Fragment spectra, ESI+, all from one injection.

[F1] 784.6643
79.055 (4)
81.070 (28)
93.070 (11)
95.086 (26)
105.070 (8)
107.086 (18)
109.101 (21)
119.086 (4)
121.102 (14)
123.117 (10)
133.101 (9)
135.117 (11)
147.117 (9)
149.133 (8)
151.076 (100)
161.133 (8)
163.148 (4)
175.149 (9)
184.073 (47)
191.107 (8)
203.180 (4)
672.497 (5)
Fragments with one fitting formula: 121.102 C9H13+, 109.101 C8H13+, 107.086 C8H11+, 95.086 C7H11+, 81.070 C6H9+. Formula: undetermined. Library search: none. It comes off at 459 s.

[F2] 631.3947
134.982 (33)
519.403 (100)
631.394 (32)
Ion C31H61NaO9P+, likely [M+Na]+ of C31H61O9P; structure open. This ion alone may not settle the call. (p = 0.86). It comes off at 444 s.

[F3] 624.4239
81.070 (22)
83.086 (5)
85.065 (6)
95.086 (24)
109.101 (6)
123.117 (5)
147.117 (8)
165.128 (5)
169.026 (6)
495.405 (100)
Ion formula probably C31H63NO9P+. (p = 0.54). It comes off at 460 s.

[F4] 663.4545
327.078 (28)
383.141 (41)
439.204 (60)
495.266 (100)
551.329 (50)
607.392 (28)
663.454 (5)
Precursor loses C4H8 to 607.392. Main product ions: 607.392 C38H56O4P+, 551.329 C34H48O4P+, 495.266 C30H40O4P+, 439.204 C26H32O4P+, 383.141 C22H24O4P+, 327.078 C18H16O4P+. [M+H]+ of C42H63O4P, probably Tris(2,4-di-tert-butylphenyl)phosphate, CC(C)(C)c1ccc(OP(=O)(Oc2ccc(C(C)(C)C)cc2C(C)(C)C)Oc2ccc(C(C)(C)C)cc2C(C)(C)C)c(C(C)(C)C)c1. (p = 0.77). It comes off at 457 s.
Candidates for C42H63O4P [M+H]+, with the chance of each: Tris(2,4-di-tert-butylphenyl)phosphate, CC(C)(C)c1ccc(OP(=O)(Oc2ccc(C(C)(C)C)cc2C(C)(C)C)Oc2ccc(C(C)(C)C)cc2C(C)(C)C)c(C(C)(C)C)c1 0.77 | tris(3,5-ditert-butylphenyl) phosphate, CC(C)(C)c1cc(OP(=O)(Oc2cc(C(C)(C)C)cc(C(C)(C)C)c2)Oc2cc(C(C)(C)C)cc(C(C)(C)C)c2)cc(C(C)(C)C)c1 0.04 | something else 0.19

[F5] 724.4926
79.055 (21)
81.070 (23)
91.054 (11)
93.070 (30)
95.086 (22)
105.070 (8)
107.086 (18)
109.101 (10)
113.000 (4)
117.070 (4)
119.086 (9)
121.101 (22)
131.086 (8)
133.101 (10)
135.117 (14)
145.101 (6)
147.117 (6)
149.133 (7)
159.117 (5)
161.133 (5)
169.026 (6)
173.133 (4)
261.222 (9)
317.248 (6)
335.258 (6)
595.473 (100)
Assigned ions: 121.101 C9H13+, 93.070 C7H9+, 81.070 C6H9+. Ion formula probably C40H71NO8P+. (p = 0.86). It comes off at 461 s.

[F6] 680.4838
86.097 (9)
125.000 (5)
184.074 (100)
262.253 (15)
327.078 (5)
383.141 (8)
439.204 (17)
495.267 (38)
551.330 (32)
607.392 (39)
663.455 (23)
Ion formula probably C42H67NO4P+. This scan alone may not settle the call. (p = 0.73). It comes off at 461 s.

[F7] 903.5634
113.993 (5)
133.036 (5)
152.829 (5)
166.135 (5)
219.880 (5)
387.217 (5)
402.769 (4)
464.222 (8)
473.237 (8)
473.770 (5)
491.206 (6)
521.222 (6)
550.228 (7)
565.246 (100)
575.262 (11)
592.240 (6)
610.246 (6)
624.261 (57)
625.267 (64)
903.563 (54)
Ion formula probably C55H75N4O7+. This ion alone may not settle the call. (p = 0.61). It comes off at 445 s.

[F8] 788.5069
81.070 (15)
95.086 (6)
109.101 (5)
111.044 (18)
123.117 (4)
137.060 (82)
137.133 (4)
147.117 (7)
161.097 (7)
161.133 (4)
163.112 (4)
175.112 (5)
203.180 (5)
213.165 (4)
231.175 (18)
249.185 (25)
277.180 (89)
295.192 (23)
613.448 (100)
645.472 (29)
Fragments with one fitting formula: 147.117 C11H15+, 111.044 C6H7O2+, 109.101 C8H13+, 95.086 C7H11+, 81.070 C6H9+. Formula: undetermined. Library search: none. It comes off at 443 s.

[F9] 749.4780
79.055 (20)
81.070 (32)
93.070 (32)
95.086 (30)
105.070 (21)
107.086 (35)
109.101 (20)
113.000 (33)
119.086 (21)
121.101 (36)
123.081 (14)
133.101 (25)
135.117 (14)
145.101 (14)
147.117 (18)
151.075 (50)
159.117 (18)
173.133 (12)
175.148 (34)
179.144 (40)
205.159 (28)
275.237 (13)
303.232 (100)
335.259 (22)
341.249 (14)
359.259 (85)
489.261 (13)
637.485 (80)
Fragments with one fitting formula: 121.101 C9H13+, 107.086 C8H11+, 95.086 C7H11+, 93.070 C7H9+, 81.070 C6H9+. Tentative formulas, best first: C42H70O9P+, score 0.11. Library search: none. It comes off at 460 s.

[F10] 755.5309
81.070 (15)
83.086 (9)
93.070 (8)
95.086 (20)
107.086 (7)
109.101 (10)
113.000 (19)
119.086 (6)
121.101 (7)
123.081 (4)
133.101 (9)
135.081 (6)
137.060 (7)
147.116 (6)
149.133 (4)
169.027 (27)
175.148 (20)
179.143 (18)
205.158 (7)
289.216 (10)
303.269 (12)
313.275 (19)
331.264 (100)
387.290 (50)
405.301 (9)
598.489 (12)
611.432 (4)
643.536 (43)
Fragments with one fitting formula: 133.101 C10H13+, 109.101 C8H13+, 95.086 C7H11+, 83.086 C6H11+, 81.070 C6H9+. Formula: undetermined. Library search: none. It comes off at 459 s.

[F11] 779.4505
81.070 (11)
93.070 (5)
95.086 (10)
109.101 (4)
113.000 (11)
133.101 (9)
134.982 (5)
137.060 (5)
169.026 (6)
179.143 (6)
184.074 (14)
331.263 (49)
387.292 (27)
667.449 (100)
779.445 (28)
Fragments with one fitting formula: 133.101 C10H13+, 95.086 C7H11+, 81.070 C6H9+. Formula: undetermined. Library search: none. It comes off at 450 s.

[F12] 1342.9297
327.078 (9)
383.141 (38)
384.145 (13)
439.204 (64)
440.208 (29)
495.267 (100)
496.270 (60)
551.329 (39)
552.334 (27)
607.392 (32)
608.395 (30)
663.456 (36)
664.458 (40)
Ion formula probably C84H130NO8P2+. This ion alone may not settle the call. It comes off at 455 s.

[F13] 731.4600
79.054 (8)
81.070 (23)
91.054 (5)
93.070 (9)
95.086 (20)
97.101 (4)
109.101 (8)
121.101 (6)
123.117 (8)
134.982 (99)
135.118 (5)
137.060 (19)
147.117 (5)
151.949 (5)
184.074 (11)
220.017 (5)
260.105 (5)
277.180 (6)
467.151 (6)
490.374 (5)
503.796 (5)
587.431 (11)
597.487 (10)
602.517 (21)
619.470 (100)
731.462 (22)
Fragments: 137.060 C8H9O2+, 134.982 CH5NaO4P+, 95.086 C7H11+, 81.070 C6H9+. Ion C40H69NaO8P+, likely [M+Na]+ of C40H69O8P; structure open. (p = 0.89). It comes off at 461 s.
Candidates for C40H69O8P [M+Na]+, with the chance of each: CCC=CCC=CCC=CCCCCCCCC(=O)OC(COC(=O)CCCCCCCC=CCC=CCCCCC)COP(=O)(O)OC 0.30 | CCC=CCC=CCC=CCCCCCCCCCC(=O)OC(COC(=O)CCCCCCCC=CCC=CCCC)COP(=O)(O)OC 0.07 | something else 0.63

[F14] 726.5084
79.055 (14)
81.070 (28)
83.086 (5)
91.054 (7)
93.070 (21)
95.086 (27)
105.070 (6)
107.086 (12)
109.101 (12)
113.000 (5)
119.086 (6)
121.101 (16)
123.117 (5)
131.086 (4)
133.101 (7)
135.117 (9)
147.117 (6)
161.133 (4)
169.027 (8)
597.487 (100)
Peaks explained: 121.101 C9H13+, 109.101 C8H13+, 95.086 C7H11+, 93.070 C7H9+, 81.070 C6H9+, 79.055 C6H7+. Composition C40H73NO8P+; not identified further. (p = 0.98). It comes off at 444 s.

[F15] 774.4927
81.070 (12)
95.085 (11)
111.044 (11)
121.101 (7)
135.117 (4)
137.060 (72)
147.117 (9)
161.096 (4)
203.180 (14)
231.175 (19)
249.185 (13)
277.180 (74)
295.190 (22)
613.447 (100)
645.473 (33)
Fragments with one fitting formula: 147.117 C11H15+, 121.101 C9H13+, 111.044 C6H7O2+, 95.085 C7H11+, 81.070 C6H9+. Formula: undetermined. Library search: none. It comes off at 446 s.

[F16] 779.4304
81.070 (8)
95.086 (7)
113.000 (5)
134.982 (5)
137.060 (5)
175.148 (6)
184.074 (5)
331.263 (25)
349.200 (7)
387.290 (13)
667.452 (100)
Fragments with one fitting formula: 95.086 C7H11+, 81.070 C6H9+. Formula: undetermined. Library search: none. It comes off at 445 s.

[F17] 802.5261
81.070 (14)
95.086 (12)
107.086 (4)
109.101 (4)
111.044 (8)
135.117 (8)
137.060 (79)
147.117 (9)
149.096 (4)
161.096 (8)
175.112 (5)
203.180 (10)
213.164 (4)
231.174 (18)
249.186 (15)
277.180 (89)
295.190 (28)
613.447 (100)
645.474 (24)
Fragments with one fitting formula: 147.117 C11H15+, 135.117 C10H15+, 111.044 C6H7O2+, 95.086 C7H11+, 81.070 C6H9+. Formula: undetermined. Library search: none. It comes off at 443 s.

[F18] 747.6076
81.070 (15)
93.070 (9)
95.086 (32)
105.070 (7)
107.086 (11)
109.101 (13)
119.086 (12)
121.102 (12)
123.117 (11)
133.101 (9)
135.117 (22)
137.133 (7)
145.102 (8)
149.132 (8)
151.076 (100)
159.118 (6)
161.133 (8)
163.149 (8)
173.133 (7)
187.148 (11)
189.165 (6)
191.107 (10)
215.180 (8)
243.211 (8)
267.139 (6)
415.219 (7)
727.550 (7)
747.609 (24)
Fragments with one fitting formula: 135.117 C10H15+, 121.102 C9H13+, 109.101 C8H13+, 95.086 C7H11+, 81.070 C6H9+. Tentative formulas, best first: C53H79O2+, score 0.66. The first would be C53H78O2 as [M+H]+. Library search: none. It comes off at 448 s.

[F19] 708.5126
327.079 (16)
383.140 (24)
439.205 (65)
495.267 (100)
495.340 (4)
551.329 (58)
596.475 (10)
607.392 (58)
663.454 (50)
Precursor loses C2H7N to 663.454. Tentative formulas, best first: C44H71NO4P+, score 0.18. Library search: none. It comes off at 459 s.

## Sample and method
Organism: Cucumis melo
Mass spectrometer: Q Exactive
This injection: treatment: Pseudomonas 1606 and 3610 together; material: leaf 2
Data set: bacterized plants
